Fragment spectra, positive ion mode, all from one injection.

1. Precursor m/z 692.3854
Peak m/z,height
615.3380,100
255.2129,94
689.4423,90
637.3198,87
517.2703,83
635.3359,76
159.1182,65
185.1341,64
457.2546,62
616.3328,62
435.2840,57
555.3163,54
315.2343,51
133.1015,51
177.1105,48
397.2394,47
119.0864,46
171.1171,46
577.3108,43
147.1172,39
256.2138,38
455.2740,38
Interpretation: Ion formula probably C33H58NO14+. A better scan would help confirm this. It comes off at 6.1 min.

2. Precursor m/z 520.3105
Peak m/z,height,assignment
203.1787,100,C15H23+
443.2652,29,C23H39O8+ (C2H7NO2 lost)
147.1161,17,C11H15+
383.2488,14,
204.1843,13,
444.2721,12,C23H40O8+•
381.2607,11,C22H37O5+
133.1018,9,C10H13+
477.1968,8,
105.0681,8,
472.1796,7,
119.0853,7,C9H11+
188.0981,7,
415.1824,6,
345.1959,6,
517.2768,6,
463.2642,6,
520.3080,6,precursor
81.0674,6,
222.2049,5,
323.2185,5,
175.1452,5,
Interpretation: Ion formula probably C25H46NO10+. It comes off at 6.1 min.

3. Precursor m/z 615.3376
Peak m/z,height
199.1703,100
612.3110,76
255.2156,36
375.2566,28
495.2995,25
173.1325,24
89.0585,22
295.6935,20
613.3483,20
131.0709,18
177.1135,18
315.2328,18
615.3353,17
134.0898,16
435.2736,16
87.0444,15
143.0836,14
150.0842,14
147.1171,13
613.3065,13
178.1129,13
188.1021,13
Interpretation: Ion formula probably C31H51O12+. A better scan would help confirm this. It comes off at 6.1 min.

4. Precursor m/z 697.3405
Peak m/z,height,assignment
697.3425,100,precursor
695.3614,21,
637.3234,17,C33H49O12+ (H5NaO2 lost)
577.2993,13,
517.2787,6,C27H42NaO8+
397.2361,5,C23H34NaO4+
638.3210,4,
635.3393,4,C32H52NaO11+ (CH2O3 lost)
255.2091,4,
457.2541,3,C25H38NaO6+
518.2874,3,
578.2980,3,
337.2182,2,
694.7838,2,
199.1489,2,C15H19+
89.0596,2,C4H9O2+
315.2289,2,C19H32NaO2+
133.0856,2,C6H13O3+
575.3185,2,
458.2614,2,
143.0851,1,C11H11+
174.1343,1,
Interpretation: Ion formula probably C33H54NaO14+. A better scan would help confirm this. It comes off at 6.1 min.

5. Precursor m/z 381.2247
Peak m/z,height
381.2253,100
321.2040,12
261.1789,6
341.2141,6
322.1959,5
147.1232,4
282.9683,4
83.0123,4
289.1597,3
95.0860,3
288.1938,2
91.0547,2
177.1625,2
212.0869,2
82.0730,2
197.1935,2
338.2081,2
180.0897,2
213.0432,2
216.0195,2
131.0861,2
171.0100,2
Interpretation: Ion formula probably C19H34NaO6+. A better scan would help confirm this. It comes off at 6.2 min.

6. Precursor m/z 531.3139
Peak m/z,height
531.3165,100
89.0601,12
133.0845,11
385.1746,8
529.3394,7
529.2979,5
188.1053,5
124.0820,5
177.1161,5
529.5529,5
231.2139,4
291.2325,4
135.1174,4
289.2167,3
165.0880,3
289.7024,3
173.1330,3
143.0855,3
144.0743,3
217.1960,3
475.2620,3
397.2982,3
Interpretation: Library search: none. No formula scored well. Low-mass fragments fit 173.1330 C13H17+, 143.0855 C11H11+, 135.1174 C10H15+, 89.0601 C4H9O2+. It comes off at 6.2 min.

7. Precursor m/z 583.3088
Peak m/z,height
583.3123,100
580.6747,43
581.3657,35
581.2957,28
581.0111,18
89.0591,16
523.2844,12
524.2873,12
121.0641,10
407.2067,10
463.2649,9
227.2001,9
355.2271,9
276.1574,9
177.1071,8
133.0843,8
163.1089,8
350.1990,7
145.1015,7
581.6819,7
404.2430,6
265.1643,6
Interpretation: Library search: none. No formula scored well. Precursor loses C2H4O2 to 523.2844. Low-mass fragments fit 145.1015 C11H13+, 89.0591 C4H9O2+. It comes off at 6.2 min.

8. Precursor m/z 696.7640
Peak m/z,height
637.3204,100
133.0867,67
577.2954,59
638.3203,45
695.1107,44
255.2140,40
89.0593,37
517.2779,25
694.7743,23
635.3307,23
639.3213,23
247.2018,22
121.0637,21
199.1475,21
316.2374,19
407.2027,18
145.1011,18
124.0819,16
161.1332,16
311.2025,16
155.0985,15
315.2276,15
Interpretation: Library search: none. No formula scored well. Low-mass fragments fit 161.1332 C12H17+, 145.1011 C11H13+, 89.0593 C4H9O2+. It comes off at 6.2 min.

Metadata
Sample origin: Homo sapiens
Acquired on: maXis
Study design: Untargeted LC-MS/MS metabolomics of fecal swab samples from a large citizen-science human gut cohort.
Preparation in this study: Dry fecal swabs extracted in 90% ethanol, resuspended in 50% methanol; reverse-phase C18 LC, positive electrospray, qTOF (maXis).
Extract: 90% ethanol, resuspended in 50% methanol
Material: feces
Clinical group: unhealthy (not otherwise specified)
Dataset: AmericanGut3K dataset
